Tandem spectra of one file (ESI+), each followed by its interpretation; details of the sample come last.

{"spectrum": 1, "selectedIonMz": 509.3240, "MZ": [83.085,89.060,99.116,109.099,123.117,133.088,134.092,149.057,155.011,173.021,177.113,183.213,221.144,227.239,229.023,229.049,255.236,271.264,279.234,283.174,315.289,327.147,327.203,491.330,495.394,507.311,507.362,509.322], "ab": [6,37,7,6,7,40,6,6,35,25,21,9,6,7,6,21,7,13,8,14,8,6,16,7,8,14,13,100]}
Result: Fragments with one fitting formula: 123.117 C9H15+, 89.060 C4H9O2+, 83.085 C6H11+. No confident formula. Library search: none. Elutes at 6.9 min.

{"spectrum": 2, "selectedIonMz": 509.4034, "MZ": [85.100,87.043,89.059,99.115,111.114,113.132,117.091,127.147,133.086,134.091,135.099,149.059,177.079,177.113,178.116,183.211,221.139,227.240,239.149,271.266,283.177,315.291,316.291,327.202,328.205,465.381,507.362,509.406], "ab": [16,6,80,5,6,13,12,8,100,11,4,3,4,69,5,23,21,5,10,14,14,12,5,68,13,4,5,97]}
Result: C27H57O8+; most likely C27H56O8 as [M+H]+. No structure assigned. Elutes at 6.8 min.
Structure candidates for C27H56O8 [M+H]+, most likely first: CCCCCCCCCCCCCOCCOCCOCCOCCOCCOCCOCCO, p=0.27; CC(C)CCCCCCCCCCOCCOCCOCCOCCOCCOCCOCCO, p=0.11; not listed, p=0.62
Annotated peaks: 87.043: C4H7O2+; 113.132: C8H17+; 117.091: C6H13O2+; 127.147: C9H19+; 183.211: C13H27+; 239.149: C10H23O6+; 283.177: C12H27O7+; 315.291: C19H39O3+; 327.202: C14H31O8+; 509.406: precursor

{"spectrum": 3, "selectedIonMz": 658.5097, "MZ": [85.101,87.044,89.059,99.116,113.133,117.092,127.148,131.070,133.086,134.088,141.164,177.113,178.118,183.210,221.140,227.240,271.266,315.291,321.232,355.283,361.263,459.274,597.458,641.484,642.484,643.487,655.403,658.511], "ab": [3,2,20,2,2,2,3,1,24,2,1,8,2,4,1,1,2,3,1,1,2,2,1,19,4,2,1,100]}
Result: [M+NH4]+ of C33H68O11; a weak lead is C13-Alcohol-10-ethoxylate, CCCCCCCCCCCCCOCCOCCOCCOCCOCCOCCOCCOCCOCCOCCO or something close to it. Elutes at 6.7 min.
Structure candidates for C33H68O11 [M+NH4]+, most likely first: C13-Alcohol-10-ethoxylate, CCCCCCCCCCCCCOCCOCCOCCOCCOCCOCCOCCOCCOCCOCCO, p=0.40; CC(C)CCCCCCCCCCOCCOCCOCCOCCOCCOCCOCCOCCOCCOCCO, p=0.07; not listed, p=0.53
Annotated peaks: 85.101: C6H13+; 87.044: C4H7O2+; 89.059: C4H9O2+; 99.116: C7H15+; 113.133: C8H17+; 117.092: C6H13O2+; 127.148: C9H19+; 131.070: C6H11O3+; 133.086: C6H13O3+; 141.164: C10H21+; 177.113: C8H17O4+; 183.210: C13H27+; 315.291: C22H37N+•; 355.283: C21H39O4+; 597.458: C31H65O10+; 641.484: C33H69O11+; 658.511: precursor

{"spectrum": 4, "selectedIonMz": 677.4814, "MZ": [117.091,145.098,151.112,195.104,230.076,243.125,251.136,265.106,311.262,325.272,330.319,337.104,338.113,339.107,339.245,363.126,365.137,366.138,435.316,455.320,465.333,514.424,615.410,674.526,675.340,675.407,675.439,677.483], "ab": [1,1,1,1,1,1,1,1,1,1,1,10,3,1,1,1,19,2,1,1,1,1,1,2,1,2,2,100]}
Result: Best ion formula, uncertain: C34H70NaO11+. This ion alone may not settle the call. Elutes at 6.9 min.

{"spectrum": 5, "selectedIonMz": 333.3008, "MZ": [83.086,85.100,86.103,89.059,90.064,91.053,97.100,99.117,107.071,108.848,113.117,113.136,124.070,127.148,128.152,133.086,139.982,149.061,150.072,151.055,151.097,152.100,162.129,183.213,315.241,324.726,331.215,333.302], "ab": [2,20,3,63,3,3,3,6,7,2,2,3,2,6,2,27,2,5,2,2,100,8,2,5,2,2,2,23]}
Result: [M+H]+ of C19H40O4; a weak lead is 2-[2-(2-tridecoxyethoxy)ethoxy]ethanol, CCCCCCCCCCCCCOCCOCCOCCO or something close to it. Elutes at 6.7 min.
Structure candidates for C19H40O4 [M+H]+, most likely first: 2-[2-(2-tridecoxyethoxy)ethoxy]ethanol, CCCCCCCCCCCCCOCCOCCOCCO, p=0.61; 2-[2-[2-(11-methyldodecoxy)ethoxy]ethoxy]ethanol, CC(C)CCCCCCCCCCOCCOCCOCCO, p=0.04; not listed, p=0.35
Annotated peaks: 85.100: C6H13+; 99.117: C7H15+; 107.071: C4H11O3+; 127.148: C9H19+; 151.097: C6H15O4+; 333.302: precursor

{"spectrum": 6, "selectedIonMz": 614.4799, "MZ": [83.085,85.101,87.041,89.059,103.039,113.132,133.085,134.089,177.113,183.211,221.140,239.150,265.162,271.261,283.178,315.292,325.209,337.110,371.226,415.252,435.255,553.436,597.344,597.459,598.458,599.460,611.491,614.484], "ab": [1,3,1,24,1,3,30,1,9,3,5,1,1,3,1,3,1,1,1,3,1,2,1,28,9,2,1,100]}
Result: [M+NH4]+ of C31H64O10; a weak lead is CCCCCCCCCCCCCOCCOCCOCCOCCOCCOCCOCCOCCOCCO or something close to it. Likely class: Organooxygen compounds. Elutes at 6.8 min.
Structure candidates for C31H64O10 [M+NH4]+, most likely first: CCCCCCCCCCCCCOCCOCCOCCOCCOCCOCCOCCOCCOCCO, p=0.37; CC(C)CCCCCCCCCCOCCOCCOCCOCCOCCOCCOCCOCCOCCO, p=0.06; CCCCCCCCCCC(C)COCCOCCOCCOCCOCCOCCOCCOCCOCCO, p=0.04; not listed, p=0.53
Annotated peaks: 85.101: C6H13+; 89.059: C4H9O2+; 103.039: C4H7O3+; 113.132: C8H17+; 133.085: C6H13O3+; 177.113: C8H17O4+; 183.211: C13H27+; 221.140: C13H19NO2+•; 271.261: C17H35O2+; 415.252: C18H39O10+; 597.459: C31H65O10+; 614.484: precursor

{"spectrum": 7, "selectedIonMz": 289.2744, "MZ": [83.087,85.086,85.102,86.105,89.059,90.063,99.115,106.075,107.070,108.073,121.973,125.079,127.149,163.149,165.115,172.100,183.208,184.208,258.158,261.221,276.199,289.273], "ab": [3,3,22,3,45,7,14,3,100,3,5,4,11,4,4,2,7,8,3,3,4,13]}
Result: C17H37O3+; most likely C17H36O3 as [M+H]+. No structure assigned. A better scan would help confirm this. Elutes at 6.8 min.
Annotated peaks: 85.102: C6H13+; 107.070: C4H11O3+; 127.149: C9H19+; 289.273: precursor

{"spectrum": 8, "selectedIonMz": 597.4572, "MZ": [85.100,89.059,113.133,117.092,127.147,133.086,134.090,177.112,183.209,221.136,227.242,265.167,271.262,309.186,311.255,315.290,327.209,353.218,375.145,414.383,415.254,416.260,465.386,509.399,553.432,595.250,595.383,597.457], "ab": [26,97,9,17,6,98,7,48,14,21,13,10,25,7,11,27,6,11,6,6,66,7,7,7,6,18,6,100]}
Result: C31H65O10+; most likely C31H64O10 as [M+H]+. No structure assigned. Likely class: Organooxygen compounds. Elutes at 6.7 min.
Structure candidates for C31H64O10 [M+H]+, most likely first: CCCCCCCCCCCCCOCCOCCOCCOCCOCCOCCOCCOCCOCCO, p=0.35; CCCCCCCCCCC(C)COCCOCCOCCOCCOCCOCCOCCOCCOCCO, p=0.04; CC(C)CCCCCCCCCCOCCOCCOCCOCCOCCOCCOCCOCCOCCO, p=0.04; CCCCCCCC(CCCCC)OCCOCCOCCOCCOCCOCCOCCOCCOCCO, p=0.03; not listed, p=0.54
Annotated peaks: 85.100: C6H13+; 89.059: C4H9O2+; 113.133: C8H17+; 117.092: C6H13O2+; 133.086: C6H13O3+; 177.112: C8H17O4+; 271.262: C17H35O2+; 315.290: C19H39O3+; 353.218: C16H33O8+; 415.254: C18H39O10+; 553.432: C29H61O9+; 597.457: precursor

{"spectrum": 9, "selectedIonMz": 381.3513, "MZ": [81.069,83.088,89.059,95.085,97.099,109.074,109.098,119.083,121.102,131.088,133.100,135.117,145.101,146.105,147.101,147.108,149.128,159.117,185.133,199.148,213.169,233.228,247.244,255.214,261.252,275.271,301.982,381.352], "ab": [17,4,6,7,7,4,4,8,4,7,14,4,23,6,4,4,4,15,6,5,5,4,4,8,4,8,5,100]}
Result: Best ion formula, uncertain: C28H45+. Elutes at 6.8 min.

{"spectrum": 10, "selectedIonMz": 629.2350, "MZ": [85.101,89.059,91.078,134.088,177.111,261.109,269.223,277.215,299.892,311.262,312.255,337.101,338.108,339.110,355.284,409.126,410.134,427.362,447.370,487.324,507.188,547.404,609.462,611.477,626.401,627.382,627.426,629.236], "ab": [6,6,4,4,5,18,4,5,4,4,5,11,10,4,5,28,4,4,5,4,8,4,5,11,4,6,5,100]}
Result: Fragments with one fitting formula: 89.059 C4H9O2+, 85.101 C6H13+. No confident formula. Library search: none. Elutes at 6.9 min.

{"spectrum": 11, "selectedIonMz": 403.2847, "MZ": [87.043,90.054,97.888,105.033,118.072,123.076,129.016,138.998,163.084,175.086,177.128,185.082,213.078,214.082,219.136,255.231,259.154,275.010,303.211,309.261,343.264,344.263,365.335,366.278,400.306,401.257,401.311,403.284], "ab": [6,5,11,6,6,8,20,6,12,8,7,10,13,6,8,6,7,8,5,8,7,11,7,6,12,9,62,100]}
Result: Precursor loses C2H4O2 to 343.264. Fragments with one fitting formula: 90.054 C3H8NO2+, 87.043 C4H7O2+. No confident formula. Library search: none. Elutes at 6.9 min.

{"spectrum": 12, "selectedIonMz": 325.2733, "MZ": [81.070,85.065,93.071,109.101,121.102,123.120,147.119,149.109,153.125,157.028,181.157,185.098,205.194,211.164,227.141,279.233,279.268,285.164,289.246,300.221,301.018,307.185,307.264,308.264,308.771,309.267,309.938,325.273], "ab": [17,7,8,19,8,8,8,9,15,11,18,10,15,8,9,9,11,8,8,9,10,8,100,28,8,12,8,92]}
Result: [M+H]+ of C20H36O3; a weak lead is CC(CCC1C(C)(O)CCC2C(C)(C)CCCC21C)CC(=O)O or something close to it. Elutes at 6.9 min.
Structure candidates for C20H36O3 [M+H]+, most likely first: CC(CCC1C(C)(O)CCC2C(C)(C)CCCC21C)CC(=O)O, p=0.43; CC1(C)CCCC2(C)C1CCC1(C)OC(C)(C(O)CO)CCC12, p=0.04; not listed, p=0.53
Annotated peaks: 81.070: C6H9+; 85.065: C5H9O+; 93.071: C7H9+; 109.101: C8H13+; 205.194: C15H25+; 279.233: C18H31O2+; 279.268: C19H35O+; 307.264: C20H35O2+; 325.273: precursor

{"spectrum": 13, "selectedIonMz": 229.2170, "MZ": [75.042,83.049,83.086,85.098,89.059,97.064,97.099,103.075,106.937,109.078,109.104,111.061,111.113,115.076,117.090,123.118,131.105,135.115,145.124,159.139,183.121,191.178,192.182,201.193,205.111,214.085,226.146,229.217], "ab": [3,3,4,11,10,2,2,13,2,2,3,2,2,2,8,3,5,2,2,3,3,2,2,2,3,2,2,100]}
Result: Ion formula C14H29O2+; adduct and structure open. A better scan would help confirm this. Elutes at 6.9 min.

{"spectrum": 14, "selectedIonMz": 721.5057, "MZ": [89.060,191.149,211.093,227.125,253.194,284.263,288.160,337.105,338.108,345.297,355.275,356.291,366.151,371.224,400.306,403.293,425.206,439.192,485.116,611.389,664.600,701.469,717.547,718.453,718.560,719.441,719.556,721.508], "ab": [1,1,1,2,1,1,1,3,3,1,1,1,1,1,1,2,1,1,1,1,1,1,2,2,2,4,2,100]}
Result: Best ion formula, uncertain: C36H74NaO12+. This ion alone may not settle the call. Elutes at 6.9 min.

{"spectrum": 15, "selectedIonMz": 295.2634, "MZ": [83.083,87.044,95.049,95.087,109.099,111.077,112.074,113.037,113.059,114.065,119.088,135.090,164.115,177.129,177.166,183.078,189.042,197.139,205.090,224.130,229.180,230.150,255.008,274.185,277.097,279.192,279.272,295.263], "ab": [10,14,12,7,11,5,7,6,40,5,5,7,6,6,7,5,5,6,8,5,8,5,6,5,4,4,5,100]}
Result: Ion formula C19H35O2+; adduct and structure open. Elutes at 6.8 min.

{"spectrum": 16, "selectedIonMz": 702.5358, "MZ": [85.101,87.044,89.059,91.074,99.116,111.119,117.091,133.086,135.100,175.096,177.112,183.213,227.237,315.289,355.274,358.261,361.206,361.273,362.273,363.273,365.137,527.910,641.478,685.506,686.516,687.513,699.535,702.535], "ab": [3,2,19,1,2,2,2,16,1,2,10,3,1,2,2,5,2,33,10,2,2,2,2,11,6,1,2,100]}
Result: Best ion formula, uncertain: C35H76NO12+. Likely class: Organooxygen compounds. Elutes at 6.7 min.
Structure candidates for C35H72O12 [M+NH4]+, most likely first: CCCCCCCCCCCCCOCCOCCOCCOCCOCCOCCOCCOCCOCCOCCOCCO, p=0.39; CC(C)CCCCCCCCCCOCCOCCOCCOCCOCCOCCOCCOCCOCCOCCOCCO, p=0.03; not listed, p=0.58
Annotated peaks: 85.101: C6H13+; 87.044: C4H7O2+; 89.059: C4H9O2+; 91.074: C4H11O2+; 99.116: C7H15+; 117.091: C6H13O2+; 133.086: C6H13O3+; 175.096: C8H15O4+; 177.112: C8H17O4+; 227.237: C15H31O+; 315.289: C19H39O3+; 361.273: C23H37O3+; 363.273: C19H39O6+; 685.506: C35H73O12+; 702.535: precursor

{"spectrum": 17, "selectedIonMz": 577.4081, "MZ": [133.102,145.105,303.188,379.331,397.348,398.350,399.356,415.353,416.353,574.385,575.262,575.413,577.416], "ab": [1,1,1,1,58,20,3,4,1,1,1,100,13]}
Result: Best ion formula, uncertain: C34H57O7+. A better scan would help confirm this. Elutes at 6.9 min.

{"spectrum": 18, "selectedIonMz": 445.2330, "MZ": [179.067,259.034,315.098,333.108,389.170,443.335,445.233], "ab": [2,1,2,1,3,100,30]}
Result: Ion formula C20H39NaO7P+; adduct and structure open. This ion alone may not settle the call. Some main peaks are unassigned, so the spectrum may be mixed. Elutes at 6.7 min.

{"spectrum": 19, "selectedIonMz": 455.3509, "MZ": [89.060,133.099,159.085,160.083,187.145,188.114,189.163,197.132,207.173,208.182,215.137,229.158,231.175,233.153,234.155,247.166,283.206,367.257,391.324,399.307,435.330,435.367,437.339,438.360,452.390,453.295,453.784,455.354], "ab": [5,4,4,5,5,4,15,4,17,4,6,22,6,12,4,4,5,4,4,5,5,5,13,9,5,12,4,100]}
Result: Ion formula C30H47O3+; adduct and structure open. Elutes at 6.8 min.

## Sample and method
Species: Homo sapiens
Mass spectrometer: maXis
Material: feces
Study: Danone fermentation study
Keywords: fecal, fermentation, fermented foods
